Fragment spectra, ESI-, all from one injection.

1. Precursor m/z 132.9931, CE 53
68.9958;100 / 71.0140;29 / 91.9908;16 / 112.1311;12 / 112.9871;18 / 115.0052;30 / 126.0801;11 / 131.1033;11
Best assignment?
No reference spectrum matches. No formula scored well. Fragments with one fitting formula: 71.0140 C3H3O2-. The spectrum may be mixed. Retention 26.6 min.

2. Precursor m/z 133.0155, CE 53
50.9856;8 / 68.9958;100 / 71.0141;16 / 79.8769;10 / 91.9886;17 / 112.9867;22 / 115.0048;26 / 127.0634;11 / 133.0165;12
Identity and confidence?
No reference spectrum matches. No formula scored well. Fragments with one fitting formula: 71.0141 C3H3O2-. The spectrum may be mixed. Retention 26.6 min.

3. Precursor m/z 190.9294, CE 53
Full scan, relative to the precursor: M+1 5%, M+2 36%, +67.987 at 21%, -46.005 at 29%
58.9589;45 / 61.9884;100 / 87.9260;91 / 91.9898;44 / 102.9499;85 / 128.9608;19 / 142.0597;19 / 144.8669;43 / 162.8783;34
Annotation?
Reads as inorganic or metal-containing ion. Retention 26.6 min.

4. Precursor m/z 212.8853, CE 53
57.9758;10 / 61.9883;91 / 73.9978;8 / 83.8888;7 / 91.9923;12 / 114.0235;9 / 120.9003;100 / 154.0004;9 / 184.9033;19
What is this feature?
Reads as inorganic or metal-containing ion. This scan alone may not settle the call. Retention 26.7 min.

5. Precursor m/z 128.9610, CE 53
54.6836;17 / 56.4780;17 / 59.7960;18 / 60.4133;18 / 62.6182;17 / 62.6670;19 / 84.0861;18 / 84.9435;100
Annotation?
Reads as inorganic or metal-containing ion. This scan alone may not settle the call. The spectrum may be mixed. Retention 26.9 min.

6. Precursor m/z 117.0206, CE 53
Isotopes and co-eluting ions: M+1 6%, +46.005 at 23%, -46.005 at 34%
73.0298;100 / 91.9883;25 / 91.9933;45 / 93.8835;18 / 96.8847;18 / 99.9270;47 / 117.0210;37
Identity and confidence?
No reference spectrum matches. No formula scored well. Mass differences fit CO2 to 73.0298. Fragments with one fitting formula: 73.0298 C3H5O2-. Retention 27.0 min.

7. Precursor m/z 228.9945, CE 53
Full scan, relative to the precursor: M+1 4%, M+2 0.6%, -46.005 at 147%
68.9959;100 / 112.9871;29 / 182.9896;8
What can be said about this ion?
Best ion formula, uncertain: C4H3F6O4-. Retention 27.0 min.
Peak assignments: m/z 68.9959 CF3-; m/z 182.9896 C3HF6O2- (loss of CH2O2)

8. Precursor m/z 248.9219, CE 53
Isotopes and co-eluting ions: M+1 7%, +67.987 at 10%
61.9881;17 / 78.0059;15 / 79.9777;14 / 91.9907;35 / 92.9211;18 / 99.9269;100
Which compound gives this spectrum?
Reads as inorganic or metal-containing ion. This scan alone may not settle the call. Retention 27.0 min.

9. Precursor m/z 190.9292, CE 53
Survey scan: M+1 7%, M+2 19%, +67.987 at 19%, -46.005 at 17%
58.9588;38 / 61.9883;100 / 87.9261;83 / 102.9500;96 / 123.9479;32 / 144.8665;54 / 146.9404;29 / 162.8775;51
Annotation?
Reads as inorganic or metal-containing ion. Retention 27.1 min.

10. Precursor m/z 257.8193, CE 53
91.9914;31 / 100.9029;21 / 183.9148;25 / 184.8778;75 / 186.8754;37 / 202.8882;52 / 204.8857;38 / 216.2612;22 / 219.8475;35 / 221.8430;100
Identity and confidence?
Reads as inorganic or metal-containing ion. Retention 27.1 min.

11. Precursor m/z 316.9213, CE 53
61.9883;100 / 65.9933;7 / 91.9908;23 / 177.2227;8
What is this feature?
Best ion formula, uncertain: C7H8ClO6P2S-. This scan alone may not settle the call. Much of the strong signal is not assigned to this ion. Retention 27.1 min.

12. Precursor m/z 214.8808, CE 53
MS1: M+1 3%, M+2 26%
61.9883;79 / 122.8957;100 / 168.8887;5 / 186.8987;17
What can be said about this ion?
Reads as inorganic or metal-containing ion. Retention 27.2 min.

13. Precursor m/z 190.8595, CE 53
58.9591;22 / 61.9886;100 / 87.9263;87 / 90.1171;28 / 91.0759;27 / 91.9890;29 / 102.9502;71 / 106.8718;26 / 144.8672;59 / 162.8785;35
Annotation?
Reads as inorganic or metal-containing ion. The spectrum may be mixed. Retention 27.2 min.

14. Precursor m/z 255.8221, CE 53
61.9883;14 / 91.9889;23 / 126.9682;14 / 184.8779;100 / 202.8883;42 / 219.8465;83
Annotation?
Reads as inorganic or metal-containing ion. Retention 27.2 min.

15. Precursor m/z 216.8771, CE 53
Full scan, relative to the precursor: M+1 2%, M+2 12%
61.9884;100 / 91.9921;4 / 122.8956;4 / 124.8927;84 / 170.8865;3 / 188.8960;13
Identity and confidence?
Reads as inorganic or metal-containing ion. Retention 27.3 min.

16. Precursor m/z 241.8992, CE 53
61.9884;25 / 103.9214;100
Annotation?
Reads as inorganic or metal-containing ion. This scan alone may not settle the call. Retention 27.3 min.

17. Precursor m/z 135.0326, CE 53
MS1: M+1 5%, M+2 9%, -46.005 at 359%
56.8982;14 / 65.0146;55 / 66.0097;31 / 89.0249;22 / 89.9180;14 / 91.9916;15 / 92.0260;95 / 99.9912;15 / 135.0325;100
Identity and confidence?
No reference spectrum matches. No formula scored well. Mass differences fit HNCO to 92.0260. Retention 27.3 min.

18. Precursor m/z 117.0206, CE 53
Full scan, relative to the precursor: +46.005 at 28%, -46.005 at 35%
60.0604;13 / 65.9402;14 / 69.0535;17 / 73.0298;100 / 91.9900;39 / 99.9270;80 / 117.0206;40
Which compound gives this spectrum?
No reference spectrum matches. No formula scored well. Mass differences fit CO2 to 73.0298. Fragments with one fitting formula: 73.0298 C3H5O2-. Retention 27.4 min.

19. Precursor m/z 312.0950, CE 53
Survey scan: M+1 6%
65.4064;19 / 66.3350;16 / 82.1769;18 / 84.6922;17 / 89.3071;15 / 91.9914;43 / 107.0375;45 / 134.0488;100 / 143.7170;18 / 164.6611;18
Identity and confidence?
[M+HCOO]- of C10H13N5O4; best candidate, uncertain: Adenosine, Nc1ncnc2c1ncn2C1OC(CO)C(O)C1O. Retention 27.4 min.
Peak assignments: m/z 107.0375 C6H5NO-•; m/z 134.0488 C7H6N2O-•
Ranked candidates for C10H13N5O4 [M+HCOO]-: Adenosine, Nc1ncnc2c1ncn2C1OC(CO)C(O)C1O (0.68); other (0.32)

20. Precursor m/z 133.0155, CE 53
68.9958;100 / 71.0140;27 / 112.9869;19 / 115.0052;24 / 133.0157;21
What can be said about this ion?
Best ion formula, uncertain: C5HN4O-. This scan alone may not settle the call. Much of the strong signal is not assigned to this ion. The spectrum may be mixed. Retention 27.5 min.

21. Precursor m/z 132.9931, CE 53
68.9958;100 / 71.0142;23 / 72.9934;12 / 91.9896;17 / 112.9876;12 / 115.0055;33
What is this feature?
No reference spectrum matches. No formula scored well. Fragments with one fitting formula: 71.0142 C3H3O2-. The spectrum may be mixed. Retention 27.5 min.

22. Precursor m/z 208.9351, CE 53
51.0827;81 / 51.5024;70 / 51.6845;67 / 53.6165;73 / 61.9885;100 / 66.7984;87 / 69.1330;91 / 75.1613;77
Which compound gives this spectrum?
Reads as inorganic or metal-containing ion. This scan alone may not settle the call. Retention 27.6 min.

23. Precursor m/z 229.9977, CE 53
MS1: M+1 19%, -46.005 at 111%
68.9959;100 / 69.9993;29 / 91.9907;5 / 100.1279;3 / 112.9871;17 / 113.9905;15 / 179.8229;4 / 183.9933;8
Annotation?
Best ion formula, uncertain: C4H3F6O4-. What was isolated is the M+1 isotope of that ion. Retention 27.7 min.

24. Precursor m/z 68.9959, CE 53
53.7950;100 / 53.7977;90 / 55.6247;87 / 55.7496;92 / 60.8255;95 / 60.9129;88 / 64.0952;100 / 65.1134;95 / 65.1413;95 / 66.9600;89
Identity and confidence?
Reads as inorganic or metal-containing ion. Retention 27.7 min.

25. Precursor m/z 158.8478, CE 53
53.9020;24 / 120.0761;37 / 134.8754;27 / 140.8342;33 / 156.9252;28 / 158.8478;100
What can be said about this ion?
Reads as inorganic or metal-containing ion. Retention 27.7 min.

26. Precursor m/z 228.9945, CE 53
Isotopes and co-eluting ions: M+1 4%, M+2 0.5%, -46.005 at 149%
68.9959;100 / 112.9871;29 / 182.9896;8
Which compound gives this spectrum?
Best ion formula, uncertain: C4H3F6O4-. Retention 27.8 min.
Peak assignments: m/z 68.9959 CF3-; m/z 182.9896 C3HF6O2- (loss of CH2O2)

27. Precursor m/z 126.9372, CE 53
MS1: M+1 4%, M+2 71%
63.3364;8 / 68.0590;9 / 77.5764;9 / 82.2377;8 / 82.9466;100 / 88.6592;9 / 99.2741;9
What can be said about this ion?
Reads as inorganic or metal-containing ion. This scan alone may not settle the call. Retention 27.8 min.

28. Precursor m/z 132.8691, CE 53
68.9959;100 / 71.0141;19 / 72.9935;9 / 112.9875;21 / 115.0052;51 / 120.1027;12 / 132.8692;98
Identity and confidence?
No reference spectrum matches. No formula scored well. The spectrum may be mixed. Retention 27.8 min.

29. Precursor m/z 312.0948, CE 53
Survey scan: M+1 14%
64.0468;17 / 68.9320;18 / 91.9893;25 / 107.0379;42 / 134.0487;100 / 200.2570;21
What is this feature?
Ion formula C11H14N5O6-; adduct and structure open. This scan alone may not settle the call. Retention 27.8 min.
Peak assignments: m/z 107.0379 C6H5NO-•; m/z 134.0487 C7H6N2O-•
Ranked candidates for C10H13N5O4 [M+HCOO]-: Adenosine, Nc1ncnc2c1ncn2C1OC(CO)C(O)C1O (0.30); 2-(6-aminopurin-9-yl)-3,4-bis(hydroxymethyl)oxetan-3-ol, Nc1ncnc2c1ncn2C1OC(CO)C1(O)CO (0.03); Nc1nncc2c1ncn2C1OC(CO)C(O)C1O (0.03); other (0.64)

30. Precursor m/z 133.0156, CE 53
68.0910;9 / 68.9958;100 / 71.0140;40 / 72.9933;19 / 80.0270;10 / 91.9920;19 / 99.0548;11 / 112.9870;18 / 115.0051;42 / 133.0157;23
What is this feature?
Best ion formula, uncertain: C5HN4O-. This scan alone may not settle the call. Much of the strong signal is not assigned to this ion. The spectrum may be mixed. Retention 27.9 min.

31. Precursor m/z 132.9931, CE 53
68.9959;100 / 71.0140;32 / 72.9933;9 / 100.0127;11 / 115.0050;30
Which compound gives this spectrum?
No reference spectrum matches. No formula scored well. Fragments with one fitting formula: 71.0140 C3H3O2-. The spectrum may be mixed. Retention 27.9 min.

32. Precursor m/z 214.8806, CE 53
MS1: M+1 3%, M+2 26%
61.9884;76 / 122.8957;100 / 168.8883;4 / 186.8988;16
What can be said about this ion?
Reads as inorganic or metal-containing ion. Retention 27.9 min.

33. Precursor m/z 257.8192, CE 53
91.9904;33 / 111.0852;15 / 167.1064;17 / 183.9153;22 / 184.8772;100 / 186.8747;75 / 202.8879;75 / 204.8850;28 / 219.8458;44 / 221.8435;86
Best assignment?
Reads as inorganic or metal-containing ion. Retention 27.9 min.

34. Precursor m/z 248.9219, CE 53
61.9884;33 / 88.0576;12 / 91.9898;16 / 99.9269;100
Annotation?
Reads as inorganic or metal-containing ion. This scan alone may not settle the call. Retention 27.9 min.

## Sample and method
Sample origin: Mus musculus
MS platform: Thermo Q Exactive Orbitrap
Study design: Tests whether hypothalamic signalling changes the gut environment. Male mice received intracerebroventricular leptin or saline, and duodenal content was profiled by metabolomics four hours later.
Material: duodenum intestinal content
Dose: 3 µg per mouse
Treatment: intracerebroventricular leptin
Time: 4 h after injection
Sample metadata: chromatography: HILIC; Merck SeQuant ZIC-HILIC (150 x 2.1 mm, 5 µm)
Data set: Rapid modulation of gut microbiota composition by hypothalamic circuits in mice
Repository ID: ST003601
